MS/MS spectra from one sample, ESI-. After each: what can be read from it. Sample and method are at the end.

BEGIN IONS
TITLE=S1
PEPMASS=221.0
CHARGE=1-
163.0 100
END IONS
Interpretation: Tentative composition C8H5Cl2O3-. What was isolated is the M+2 isotope of that ion. RT 268 s. Energy setting: 35.

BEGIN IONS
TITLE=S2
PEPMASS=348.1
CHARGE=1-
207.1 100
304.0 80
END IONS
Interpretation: Tentative composition C16H18N3O4S-. This scan alone may not settle the call. RT 269 s. Energy setting: 35.

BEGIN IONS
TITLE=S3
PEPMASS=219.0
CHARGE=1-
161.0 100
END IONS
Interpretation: Tentatively 2,4-Dichlorophenoxyacetic acid, O=C(O)COc1ccc(Cl)cc1Cl or a related isomer (C8H6Cl2O3, [M-H]-). Class: Benzene and substituted derivatives. (p = 0.66). RT 269 s. Energy setting: 35.
Chance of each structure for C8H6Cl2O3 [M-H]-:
0.35 2,4-Dichlorophenoxyacetic acid, O=C(O)COc1ccc(Cl)cc1Cl
0.65 not listed

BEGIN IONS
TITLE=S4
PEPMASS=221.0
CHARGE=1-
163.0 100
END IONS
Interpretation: Tentative composition C8H5Cl2O3-. What was isolated is the M+2 isotope of that ion. RT 270 s. Energy setting: 35.

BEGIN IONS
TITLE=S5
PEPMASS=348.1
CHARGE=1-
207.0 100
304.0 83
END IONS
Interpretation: Tentatively Ampicillin, CC1(C)SC2C(NC(=O)C(N)c3ccccc3)C(=O)N2C1C(=O)O or a related isomer (C16H19N3O4S, [M-H]-). This scan alone may not settle the call. (p = 0.56). RT 273 s. Energy setting: 35.
Chance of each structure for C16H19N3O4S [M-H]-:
0.56 Ampicillin, CC1(C)SC2C(NC(=O)C(N)c3ccccc3)C(=O)N2C1C(=O)O
0.06 CC1(C)SC2CN(NC(=O)Cc3ccccc3)C(=O)N2C1C(=O)O
0.06 Penicillin T, CC1(C)SC2C(NC(=O)Cc3ccc(N)cc3)C(=O)N2C1C(=O)O
0.04 cephradine, CC1=C(C(=O)O)N2C(=O)C(NC(=O)C(N)C3=CCC=CC3)C2SC1
0.28 not listed

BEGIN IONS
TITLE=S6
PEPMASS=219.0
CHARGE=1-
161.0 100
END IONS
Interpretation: Tentative composition C8H5Cl2O3-. This scan alone may not settle the call. RT 273 s. Energy setting: 35.

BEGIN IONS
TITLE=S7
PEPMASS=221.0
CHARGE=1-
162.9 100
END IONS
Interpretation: Tentative composition C8H5Cl2O3-. What was isolated is the M+2 isotope of that ion. RT 273 s. Energy setting: 35.

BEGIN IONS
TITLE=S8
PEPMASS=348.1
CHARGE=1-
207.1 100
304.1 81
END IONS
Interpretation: Tentative composition C16H18N3O4S-. This scan alone may not settle the call. RT 274 s. Energy setting: 35.

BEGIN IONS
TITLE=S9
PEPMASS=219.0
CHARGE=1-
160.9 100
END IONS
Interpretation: Tentative composition C8H5Cl2O3-. This scan alone may not settle the call. RT 275 s. Energy setting: 35.

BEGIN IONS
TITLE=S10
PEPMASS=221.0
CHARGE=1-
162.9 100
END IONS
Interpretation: Ion formula C8H5Cl2O3-; adduct and structure open. What was isolated is the M+2 isotope of that ion. RT 275 s. Energy setting: 35.

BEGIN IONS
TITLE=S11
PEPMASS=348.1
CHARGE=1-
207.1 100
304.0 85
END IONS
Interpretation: Tentatively Ampicillin, CC1(C)SC2C(NC(=O)C(N)c3ccccc3)C(=O)N2C1C(=O)O or a related isomer (C16H19N3O4S, [M-H]-). This scan alone may not settle the call. (p = 0.56). RT 276 s. Energy setting: 35.
Chance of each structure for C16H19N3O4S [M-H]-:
0.56 Ampicillin, CC1(C)SC2C(NC(=O)C(N)c3ccccc3)C(=O)N2C1C(=O)O
0.06 CC1(C)SC2CN(NC(=O)Cc3ccccc3)C(=O)N2C1C(=O)O
0.06 Penicillin T, CC1(C)SC2C(NC(=O)Cc3ccc(N)cc3)C(=O)N2C1C(=O)O
0.04 cephradine, CC1=C(C(=O)O)N2C(=O)C(NC(=O)C(N)C3=CCC=CC3)C2SC1
0.28 not listed

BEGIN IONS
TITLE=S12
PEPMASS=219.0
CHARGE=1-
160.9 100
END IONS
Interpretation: Ion formula C8H5Cl2O3-; adduct and structure open. This scan alone may not settle the call. RT 277 s. Energy setting: 35.

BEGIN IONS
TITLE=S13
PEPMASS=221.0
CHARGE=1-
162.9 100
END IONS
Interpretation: Tentative composition C8H5Cl2O3-. What was isolated is the M+2 isotope of that ion. RT 277 s. Energy setting: 35.

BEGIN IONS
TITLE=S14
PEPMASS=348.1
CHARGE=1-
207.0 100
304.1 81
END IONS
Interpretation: Tentatively Ampicillin, CC1(C)SC2C(NC(=O)C(N)c3ccccc3)C(=O)N2C1C(=O)O or a related isomer (C16H19N3O4S, [M-H]-). This scan alone may not settle the call. (p = 0.56). RT 278 s. Energy setting: 35.
Chance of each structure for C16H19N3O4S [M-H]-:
0.56 Ampicillin, CC1(C)SC2C(NC(=O)C(N)c3ccccc3)C(=O)N2C1C(=O)O
0.06 CC1(C)SC2CN(NC(=O)Cc3ccccc3)C(=O)N2C1C(=O)O
0.06 Penicillin T, CC1(C)SC2C(NC(=O)Cc3ccc(N)cc3)C(=O)N2C1C(=O)O
0.04 cephradine, CC1=C(C(=O)O)N2C(=O)C(NC(=O)C(N)C3=CCC=CC3)C2SC1
0.28 not listed

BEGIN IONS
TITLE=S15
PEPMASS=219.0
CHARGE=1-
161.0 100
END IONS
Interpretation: Tentative composition C8H5Cl2O3-. This scan alone may not settle the call. RT 278 s. Energy setting: 35.

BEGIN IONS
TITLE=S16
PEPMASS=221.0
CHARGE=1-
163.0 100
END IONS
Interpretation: Tentative composition C8H5Cl2O3-. What was isolated is the M+2 isotope of that ion. RT 279 s. Energy setting: 35.

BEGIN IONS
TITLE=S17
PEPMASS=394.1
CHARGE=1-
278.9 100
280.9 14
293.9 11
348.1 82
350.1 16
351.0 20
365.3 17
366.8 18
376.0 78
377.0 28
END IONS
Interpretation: Tentative composition C17H20N3O6S-. Another ion of the same compound would help confirm this. RT 279 s. Energy setting: 35.

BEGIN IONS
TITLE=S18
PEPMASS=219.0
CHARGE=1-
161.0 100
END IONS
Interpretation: Ion formula C8H5Cl2O3-; adduct and structure open. This scan alone may not settle the call. RT 280 s. Energy setting: 35.

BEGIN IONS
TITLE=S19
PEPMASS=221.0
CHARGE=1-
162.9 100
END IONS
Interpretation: Tentative composition C8H5Cl2O3-. What was isolated is the M+2 isotope of that ion. RT 281 s. Energy setting: 35.

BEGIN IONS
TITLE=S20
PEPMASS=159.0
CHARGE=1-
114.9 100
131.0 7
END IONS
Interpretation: Reads as inorganic or metal-containing ion. This scan alone may not settle the call. (p = 0.78). RT 282 s. Energy setting: 35.

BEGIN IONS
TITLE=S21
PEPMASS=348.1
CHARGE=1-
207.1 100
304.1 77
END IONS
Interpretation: Likely Ampicillin, CC1(C)SC2C(NC(=O)C(N)c3ccccc3)C(=O)N2C1C(=O)O or a close isomer (C16H19N3O4S, [M-H]-). This scan alone may not settle the call. (p = 0.75). RT 282 s. Energy setting: 35.
Chance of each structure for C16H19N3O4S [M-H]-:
0.16 Ampicillin, CC1(C)SC2C(NC(=O)C(N)c3ccccc3)C(=O)N2C1C(=O)O
0.84 not listed

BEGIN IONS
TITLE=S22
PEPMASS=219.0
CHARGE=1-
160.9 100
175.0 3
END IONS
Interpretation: Ion formula C8H5Cl2O3-; adduct and structure open. This scan alone may not settle the call. RT 282 s. Energy setting: 35.

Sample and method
Listed for the study as a whole: Jatropha curcas, blank sample
Mass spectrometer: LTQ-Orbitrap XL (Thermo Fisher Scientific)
Run details: tissue: fruit; isolate: KDRI2022_SE15_JC0001; dev stage: stage 1 (female flower-buds); organism: Jatropha curcas
Study: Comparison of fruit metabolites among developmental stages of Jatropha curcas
